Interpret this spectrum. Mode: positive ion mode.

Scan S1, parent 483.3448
95.085|354
109.101|367
137.132|237
147.080|487 C10H11O+
171.101|242
177.164|245
219.101|2798 C13H15O3+
223.096|249
225.075|1087
235.096|2605 C13H15O4+
251.091|461
275.164|414 C17H23O3+
279.122|1277
287.163|1254 C18H23O3+ (loss of C13H24O)
289.143|414 C17H21O4+ (loss of C14H26)
291.158|4968 C17H23O4+ (loss of C14H24)
343.226|2471 C22H31O3+ (loss of C9H16O)
359.220|7065 C22H31O4+ (loss of C9H16)
362.286|356
409.235|331
427.247|10000
465.298|461
ID: Ion formula probably C31H47O4+. Eluted at 13.7 min.

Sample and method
Source given for the study: soil microbial community
MS platform: LTQ Orbitrap Velos Pro
This injection: time: 10 min after wet-up; treatment: rewetting with water to 19% gravimetric water; method: LC-MS/MS positive mode, reversed-phase lipidomics; material: arid grassland soil
Title: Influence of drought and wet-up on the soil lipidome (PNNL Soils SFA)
